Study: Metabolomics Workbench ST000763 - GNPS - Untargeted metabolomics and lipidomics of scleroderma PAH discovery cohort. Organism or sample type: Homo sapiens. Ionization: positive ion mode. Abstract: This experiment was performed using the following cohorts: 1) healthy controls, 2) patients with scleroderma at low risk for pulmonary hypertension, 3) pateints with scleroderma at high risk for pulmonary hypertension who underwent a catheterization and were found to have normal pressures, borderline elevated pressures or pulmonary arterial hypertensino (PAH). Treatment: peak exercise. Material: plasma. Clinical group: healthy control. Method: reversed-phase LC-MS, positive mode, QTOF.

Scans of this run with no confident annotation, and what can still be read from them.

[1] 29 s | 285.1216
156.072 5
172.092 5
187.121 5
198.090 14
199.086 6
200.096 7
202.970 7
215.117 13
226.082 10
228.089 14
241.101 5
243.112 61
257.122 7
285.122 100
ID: Losses from the precursor: C2H2O to 243.112. Formula candidates: C16H17N2O3+ 0.62. If right, neutral C16H16N2O3, [M+H]+. Under C16H17N2O3+: fragments: 243.112 C14H15N2O2+, 215.117 C13H15N2O+, 199.086 C12H11N2O+. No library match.

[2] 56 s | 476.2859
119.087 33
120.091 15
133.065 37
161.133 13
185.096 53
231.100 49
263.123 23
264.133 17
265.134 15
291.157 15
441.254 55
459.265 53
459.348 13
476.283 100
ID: Small ions: 161.133 C12H17+, 119.087 C9H11+. Formula: undetermined. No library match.

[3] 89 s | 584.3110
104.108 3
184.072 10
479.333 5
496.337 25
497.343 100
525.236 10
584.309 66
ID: Best ion formula, uncertain: C28H52KNO7P+. Another ion of the same compound would help confirm this.

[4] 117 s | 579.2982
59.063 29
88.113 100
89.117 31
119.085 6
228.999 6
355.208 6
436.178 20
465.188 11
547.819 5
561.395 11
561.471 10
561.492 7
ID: Small ions: 119.085 C9H11+, 88.113 C5H14N+. Formula: undetermined. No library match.

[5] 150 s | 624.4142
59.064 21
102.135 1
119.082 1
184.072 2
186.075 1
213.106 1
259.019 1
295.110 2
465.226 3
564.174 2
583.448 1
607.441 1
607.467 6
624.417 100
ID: Best ion formula, uncertain: C31H61NO9P+. What was isolated is the M+2 isotope of that ion.

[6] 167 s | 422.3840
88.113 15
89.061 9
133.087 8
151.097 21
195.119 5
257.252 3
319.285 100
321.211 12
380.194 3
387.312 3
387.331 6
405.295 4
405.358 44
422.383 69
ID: Best ion formula, uncertain: C23H52NO5+. The call may need more than this one scan. Estimated probability 0.60.
Candidates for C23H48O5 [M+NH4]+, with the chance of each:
  2-[2-[2-(2-pentadecoxyethoxy)ethoxy]ethoxy]ethanol, CCCCCCCCCCCCCCCOCCOCCOCCOCCO 0.26
  other 0.74
Annotated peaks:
  151.097 C6H15O4+
  319.285 C18H39O4+
  405.358 C23H49O5+ (loss of NH3)
  422.383 C23H52NO5+ (precursor)

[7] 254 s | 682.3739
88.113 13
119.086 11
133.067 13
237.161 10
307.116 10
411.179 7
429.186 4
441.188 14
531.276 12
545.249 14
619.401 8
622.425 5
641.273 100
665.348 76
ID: Losses from the precursor: NH3 to 665.348. Small ions: 119.086 C9H11+, 88.113 C5H14N+. Formula: undetermined. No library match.

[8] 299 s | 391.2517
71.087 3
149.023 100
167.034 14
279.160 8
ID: Formula candidates: C20H39O5S+ 0.21. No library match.

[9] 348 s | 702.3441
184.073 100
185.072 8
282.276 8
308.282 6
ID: Formula: undetermined. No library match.

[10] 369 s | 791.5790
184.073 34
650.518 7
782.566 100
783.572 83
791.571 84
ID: Best ion formula, uncertain: C46H81NO7P+. What was isolated is the M+1 isotope of that ion.

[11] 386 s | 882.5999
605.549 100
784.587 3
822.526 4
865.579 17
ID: Best ion formula, uncertain: C45H89NO13P+. A better scan would help confirm this. Estimated probability 0.61.
Annotated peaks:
  605.549 C39H73O4+
  865.579 C45H86O13P+ (loss of NH3)

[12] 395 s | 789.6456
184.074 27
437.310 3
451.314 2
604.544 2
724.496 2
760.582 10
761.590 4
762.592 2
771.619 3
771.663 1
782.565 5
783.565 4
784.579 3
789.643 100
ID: Best ion formula, uncertain: C44H90N2O7P+. A better scan would help confirm this.

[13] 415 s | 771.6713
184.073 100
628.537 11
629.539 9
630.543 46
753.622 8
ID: Likely the lipid SM 40:0;O2 (C45H93N2O6P, [M+H-H2O]+). Estimated probability 0.79.
Annotated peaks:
  184.073 C5H15NO4P+
  629.539 C36H74N2O4P+

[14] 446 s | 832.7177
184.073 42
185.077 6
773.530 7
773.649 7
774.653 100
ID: Ion C48H99NO7P+, likely [M+H]+ of C48H98NO7P; structure open. A better scan would help confirm this. Estimated probability 0.84.
Annotated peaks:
  184.073 C5H15NO4P+

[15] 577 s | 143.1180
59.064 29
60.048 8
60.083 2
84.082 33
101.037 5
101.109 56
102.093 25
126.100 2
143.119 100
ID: Best ion formula, uncertain: C7H15N2O+. Another ion of the same compound would help confirm this.

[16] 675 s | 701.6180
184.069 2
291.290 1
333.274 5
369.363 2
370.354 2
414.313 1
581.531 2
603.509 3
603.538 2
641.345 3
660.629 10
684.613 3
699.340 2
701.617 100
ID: Best ion formula, uncertain: C47H82NaO2+. Another ion of the same compound would help confirm this.

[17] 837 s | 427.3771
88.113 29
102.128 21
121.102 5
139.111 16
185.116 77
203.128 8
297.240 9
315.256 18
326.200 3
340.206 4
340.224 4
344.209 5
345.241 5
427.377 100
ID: Ion C26H51O4+, likely [M+H]+ of C26H50O4; structure open. Estimated probability 0.95.
Candidates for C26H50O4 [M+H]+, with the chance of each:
  Dioctyl sebacate, CCCCCCCCOC(=O)CCCCCCCCC(=O)OCCCCCCCC 0.30
  bis (2ethylhexyl) sebacate, CCCCC(CC)COC(=O)CCCCCCCCC(=O)OCC(CC)CCCC 0.13
  bis(6-methylheptyl) decanedioate, CC(C)CCCCCOC(=O)CCCCCCCCC(=O)OCCCCCC(C)C 0.03
  other 0.54
Annotated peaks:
  121.102 C9H13+
  139.111 C9H15O+
  185.116 C10H17O3+
  203.128 C10H19O4+
  427.377 C26H51O4+ (precursor)

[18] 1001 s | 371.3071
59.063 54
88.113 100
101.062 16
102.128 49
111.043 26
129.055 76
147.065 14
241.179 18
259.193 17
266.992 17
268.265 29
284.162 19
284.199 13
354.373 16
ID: Small ions: 129.055 C6H9O3+, 102.128 C6H16N+, 88.113 C5H14N+. Formula: undetermined. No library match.

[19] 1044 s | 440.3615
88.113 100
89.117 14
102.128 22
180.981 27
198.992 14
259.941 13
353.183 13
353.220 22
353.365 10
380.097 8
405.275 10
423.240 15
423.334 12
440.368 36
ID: Losses from the precursor: NH3 to 423.334. Small ions: 102.128 C6H16N+. Formula: undetermined. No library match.
